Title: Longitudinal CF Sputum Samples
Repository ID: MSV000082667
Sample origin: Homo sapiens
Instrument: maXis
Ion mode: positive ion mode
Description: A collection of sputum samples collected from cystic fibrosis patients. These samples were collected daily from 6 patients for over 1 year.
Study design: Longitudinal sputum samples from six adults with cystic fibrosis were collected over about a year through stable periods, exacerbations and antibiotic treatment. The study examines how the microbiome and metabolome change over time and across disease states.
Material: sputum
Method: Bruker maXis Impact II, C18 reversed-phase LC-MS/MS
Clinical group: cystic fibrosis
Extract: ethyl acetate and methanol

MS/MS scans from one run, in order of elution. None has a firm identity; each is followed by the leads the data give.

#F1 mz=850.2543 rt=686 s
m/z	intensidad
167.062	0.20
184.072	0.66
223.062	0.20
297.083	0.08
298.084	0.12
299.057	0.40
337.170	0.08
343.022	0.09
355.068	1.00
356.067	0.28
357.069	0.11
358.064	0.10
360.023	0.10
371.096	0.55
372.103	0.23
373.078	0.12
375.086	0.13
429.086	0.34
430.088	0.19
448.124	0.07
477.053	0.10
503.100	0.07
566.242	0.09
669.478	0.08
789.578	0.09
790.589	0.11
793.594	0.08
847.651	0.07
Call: Reads as siloxane background ion. This scan alone may not settle the call. Confidence 0.93.

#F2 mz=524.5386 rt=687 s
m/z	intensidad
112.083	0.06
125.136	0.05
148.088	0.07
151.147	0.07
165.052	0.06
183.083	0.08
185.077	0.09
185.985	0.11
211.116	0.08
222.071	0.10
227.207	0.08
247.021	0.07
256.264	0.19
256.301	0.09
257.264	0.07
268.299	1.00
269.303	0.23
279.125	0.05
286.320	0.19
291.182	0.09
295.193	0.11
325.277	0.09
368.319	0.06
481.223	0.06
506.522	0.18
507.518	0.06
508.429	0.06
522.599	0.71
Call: The ion is C34H70NO2+. This scan alone may not settle the call.

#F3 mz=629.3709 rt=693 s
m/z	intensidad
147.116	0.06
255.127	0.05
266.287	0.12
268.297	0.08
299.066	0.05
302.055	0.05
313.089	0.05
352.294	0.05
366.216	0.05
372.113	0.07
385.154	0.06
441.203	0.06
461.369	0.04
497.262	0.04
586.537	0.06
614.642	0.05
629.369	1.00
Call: Best ion formula, uncertain: C38H55NaO4P+. This ion alone may not settle the call.

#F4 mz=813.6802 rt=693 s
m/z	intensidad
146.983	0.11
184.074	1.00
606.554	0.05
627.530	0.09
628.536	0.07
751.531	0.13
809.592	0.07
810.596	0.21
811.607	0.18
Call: Ion C47H94N2O6P+, likely [M+H]+ of C47H93N2O6P; structure open. Confidence 0.90.
Peak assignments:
m/z 146.983 C4H4O4P+
m/z 606.554 C35H77NO4P+

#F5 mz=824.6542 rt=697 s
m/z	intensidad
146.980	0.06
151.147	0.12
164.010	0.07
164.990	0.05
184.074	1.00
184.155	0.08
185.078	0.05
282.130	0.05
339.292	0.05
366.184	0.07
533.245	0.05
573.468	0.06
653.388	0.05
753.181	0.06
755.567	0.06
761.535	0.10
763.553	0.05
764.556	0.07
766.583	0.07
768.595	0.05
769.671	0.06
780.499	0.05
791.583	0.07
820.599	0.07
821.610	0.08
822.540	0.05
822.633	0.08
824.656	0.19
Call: A weak lead: PC O-40:4, C48H90NO7P, [M+H]+. Confidence 0.58.
Peak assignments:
m/z 151.147 C11H19+
m/z 164.010 C4H7NO4P+
m/z 768.595 C44H83NO7P+ (loss of C4H8)
m/z 824.656 precursor

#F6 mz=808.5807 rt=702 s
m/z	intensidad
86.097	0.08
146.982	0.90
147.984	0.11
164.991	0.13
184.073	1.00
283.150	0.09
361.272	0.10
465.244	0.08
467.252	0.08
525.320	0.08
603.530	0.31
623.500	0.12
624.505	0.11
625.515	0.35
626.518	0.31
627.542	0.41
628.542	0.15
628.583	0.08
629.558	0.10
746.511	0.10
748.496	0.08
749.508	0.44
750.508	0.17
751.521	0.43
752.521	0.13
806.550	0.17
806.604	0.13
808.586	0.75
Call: Probably PC 38:5, C46H82NO8P, as [M+H]+. Confidence 0.88.
Peak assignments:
m/z 86.097 C5H12N+
m/z 361.272 C23H37O3+
m/z 467.252 C25H40O6P+
m/z 624.505 C37H71NO4P+
m/z 746.511 C43H73NO7P+ (loss of C3H10O)
m/z 749.508 C43H74O8P+ (loss of C3H9N)
m/z 750.508 C42H73NO8P+ (loss of C4H10)
m/z 751.521 C43H76O8P+ (loss of C3H7N)
m/z 752.521 C42H75NO8P+ (loss of C4H8)
m/z 808.586 precursor

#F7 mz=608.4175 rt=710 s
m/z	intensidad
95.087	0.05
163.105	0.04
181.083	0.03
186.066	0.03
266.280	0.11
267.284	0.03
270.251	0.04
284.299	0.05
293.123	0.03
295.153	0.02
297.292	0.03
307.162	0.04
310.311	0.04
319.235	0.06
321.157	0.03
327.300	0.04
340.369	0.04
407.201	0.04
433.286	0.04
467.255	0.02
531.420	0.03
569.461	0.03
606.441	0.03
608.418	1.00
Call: Best ion formula, uncertain: C36H60NNaO3P+. This ion alone may not settle the call.

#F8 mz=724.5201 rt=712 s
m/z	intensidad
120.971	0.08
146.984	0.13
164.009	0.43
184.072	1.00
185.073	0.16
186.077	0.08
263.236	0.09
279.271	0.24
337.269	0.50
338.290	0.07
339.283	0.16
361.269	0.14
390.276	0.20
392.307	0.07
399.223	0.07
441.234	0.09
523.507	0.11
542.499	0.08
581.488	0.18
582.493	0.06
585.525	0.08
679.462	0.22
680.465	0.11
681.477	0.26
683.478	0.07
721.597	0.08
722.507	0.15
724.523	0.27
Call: Best ion formula, uncertain: C41H75NO7P+. This scan alone may not settle the call. Confidence 0.80.
Peak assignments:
m/z 146.984 C4H4O4P+
m/z 164.009 C4H7NO4P+
m/z 263.236 C18H31O+
m/z 523.507 C34H67O3+
m/z 585.525 C39H69O3+
m/z 679.462 C39H68O7P+ (loss of C2H7N)
m/z 680.465 C38H67NO7P+ (loss of C3H8)
m/z 724.523 precursor

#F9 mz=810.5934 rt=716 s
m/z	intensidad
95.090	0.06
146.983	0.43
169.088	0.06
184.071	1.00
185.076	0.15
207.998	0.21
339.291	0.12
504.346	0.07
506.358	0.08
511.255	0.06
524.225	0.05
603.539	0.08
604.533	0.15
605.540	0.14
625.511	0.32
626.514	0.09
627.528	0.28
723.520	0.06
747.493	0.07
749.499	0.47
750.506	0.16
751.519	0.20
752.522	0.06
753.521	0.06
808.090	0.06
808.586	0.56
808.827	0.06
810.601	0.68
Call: Probably PC 38:4, C46H84NO8P, as [M+H]+. This scan alone may not settle the call. Confidence 0.74.
Peak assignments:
m/z 146.983 C4H4O4P+
m/z 339.291 C21H39O3+
m/z 504.346 C26H51NO6P+
m/z 506.358 C26H53NO6P+
m/z 625.511 C34H74O7P+
m/z 751.519 C43H76O8P+ (loss of C3H9N)
m/z 810.601 precursor

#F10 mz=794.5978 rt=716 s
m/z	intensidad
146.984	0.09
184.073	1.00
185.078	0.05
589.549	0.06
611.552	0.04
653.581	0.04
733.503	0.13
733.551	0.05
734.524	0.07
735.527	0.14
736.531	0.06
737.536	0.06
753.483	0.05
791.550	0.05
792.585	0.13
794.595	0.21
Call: A weak lead: PC O-38:5, C46H84NO7P, [M+H]+. Confidence 0.58.
Peak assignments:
m/z 146.984 C4H4O4P+
m/z 653.581 C44H77O3+
m/z 733.551 C44H78O6P+ (loss of C2H7NO)
m/z 735.527 C43H76O7P+ (loss of C3H9N)
m/z 794.595 precursor

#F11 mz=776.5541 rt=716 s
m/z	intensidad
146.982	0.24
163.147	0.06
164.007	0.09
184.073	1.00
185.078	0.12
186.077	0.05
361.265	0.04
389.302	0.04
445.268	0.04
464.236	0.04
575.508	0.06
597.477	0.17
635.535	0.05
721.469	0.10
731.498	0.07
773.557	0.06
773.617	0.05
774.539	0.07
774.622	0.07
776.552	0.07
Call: Best ion formula, uncertain: C45H79NO7P+. Confidence 0.58.
Peak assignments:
m/z 163.147 C12H19+
m/z 389.302 C25H41O3+
m/z 445.268 C23H42O6P+
m/z 731.498 C43H72O7P+ (loss of C2H7N)
m/z 776.552 precursor

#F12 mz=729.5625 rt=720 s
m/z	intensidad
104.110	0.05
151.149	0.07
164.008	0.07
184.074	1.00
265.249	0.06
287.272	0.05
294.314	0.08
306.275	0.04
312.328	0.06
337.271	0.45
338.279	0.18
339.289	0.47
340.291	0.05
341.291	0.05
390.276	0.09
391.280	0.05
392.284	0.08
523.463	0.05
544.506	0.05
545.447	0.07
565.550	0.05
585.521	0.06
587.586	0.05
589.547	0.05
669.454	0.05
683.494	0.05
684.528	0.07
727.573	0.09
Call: A weak lead: PE O-36:3, C41H78NO7P, [M+H]+. The selected precursor is its M+1 isotope peak. Confidence 0.56.

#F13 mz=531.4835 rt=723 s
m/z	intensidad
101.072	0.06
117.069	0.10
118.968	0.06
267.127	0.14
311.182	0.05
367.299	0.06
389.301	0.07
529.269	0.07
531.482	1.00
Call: The ion is C32H64N2NaO2+. This ion alone may not settle the call.

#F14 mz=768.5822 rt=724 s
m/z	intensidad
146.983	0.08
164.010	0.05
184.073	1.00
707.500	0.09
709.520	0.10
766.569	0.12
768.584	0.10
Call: A weak lead: PC O-36:4, C44H82NO7P, [M+H]+. This scan alone may not settle the call. Confidence 0.67.
Peak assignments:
m/z 146.983 C4H4O4P+
m/z 164.010 C4H7NO4P+
m/z 709.520 C41H74O7P+ (loss of C3H9N)
m/z 768.584 precursor

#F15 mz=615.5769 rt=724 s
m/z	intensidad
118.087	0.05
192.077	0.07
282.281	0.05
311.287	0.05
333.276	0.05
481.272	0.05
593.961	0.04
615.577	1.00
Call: Best ion formula, uncertain: C38H76N2NaO2+. This ion alone may not settle the call.

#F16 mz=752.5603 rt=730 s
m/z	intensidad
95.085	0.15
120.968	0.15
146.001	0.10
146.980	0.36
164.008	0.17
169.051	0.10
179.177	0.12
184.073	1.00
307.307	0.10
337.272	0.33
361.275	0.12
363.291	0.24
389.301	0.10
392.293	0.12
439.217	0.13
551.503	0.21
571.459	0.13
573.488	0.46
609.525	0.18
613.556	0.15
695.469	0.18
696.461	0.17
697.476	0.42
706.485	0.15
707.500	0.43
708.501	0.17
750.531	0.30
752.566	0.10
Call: Best ion formula, uncertain: C43H79NO7P+. Confidence 0.58.
Peak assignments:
m/z 95.085 C7H11+
m/z 120.968 C2H2O4P+
m/z 146.001 C4H5NO3P+
m/z 179.177 C13H23+
m/z 337.272 C21H37O3+
m/z 389.301 C25H41O3+
m/z 551.503 C35H67O4+
m/z 573.488 C37H65O4+
m/z 613.556 C41H73O3+
m/z 707.500 C41H72O7P+ (loss of C2H7N)

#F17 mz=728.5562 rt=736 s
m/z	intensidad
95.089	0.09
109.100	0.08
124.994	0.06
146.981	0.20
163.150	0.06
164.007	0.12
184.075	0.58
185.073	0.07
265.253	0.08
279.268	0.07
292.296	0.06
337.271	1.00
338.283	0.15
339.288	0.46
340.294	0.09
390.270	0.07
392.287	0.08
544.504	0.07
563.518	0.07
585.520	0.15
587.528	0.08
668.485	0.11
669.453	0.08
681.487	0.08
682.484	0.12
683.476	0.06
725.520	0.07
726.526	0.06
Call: Ion C41H79NO7P+, likely [M+H]+ of C41H78NO7P; structure open. Confidence 0.86.
Peak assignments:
m/z 109.100 C8H13+
m/z 265.253 C18H33O+
m/z 279.268 C19H35O+
m/z 337.271 C21H37O3+
m/z 339.288 C21H39O3+
m/z 585.520 C39H69O3+

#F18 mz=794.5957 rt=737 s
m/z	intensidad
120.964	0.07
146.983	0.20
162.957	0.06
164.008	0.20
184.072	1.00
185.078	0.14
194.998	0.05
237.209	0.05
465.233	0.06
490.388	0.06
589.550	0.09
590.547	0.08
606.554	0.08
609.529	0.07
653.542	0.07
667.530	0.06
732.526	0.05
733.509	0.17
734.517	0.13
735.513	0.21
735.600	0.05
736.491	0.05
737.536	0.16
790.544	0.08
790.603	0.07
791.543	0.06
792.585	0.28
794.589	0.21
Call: Best ion formula, uncertain: C46H83NO7P+. The selected precursor is its M+2 isotope peak. Confidence 0.64.

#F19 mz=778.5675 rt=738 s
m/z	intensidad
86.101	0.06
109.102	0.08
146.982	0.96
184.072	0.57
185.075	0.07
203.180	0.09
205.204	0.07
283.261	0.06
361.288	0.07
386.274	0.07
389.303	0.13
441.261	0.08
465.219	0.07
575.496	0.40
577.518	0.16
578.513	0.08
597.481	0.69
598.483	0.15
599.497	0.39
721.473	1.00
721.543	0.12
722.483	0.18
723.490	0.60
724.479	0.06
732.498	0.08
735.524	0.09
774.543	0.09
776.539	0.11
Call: Best ion formula, uncertain: C45H81NO7P+. This scan alone may not settle the call. Some main peaks are unassigned, so the spectrum may be mixed.
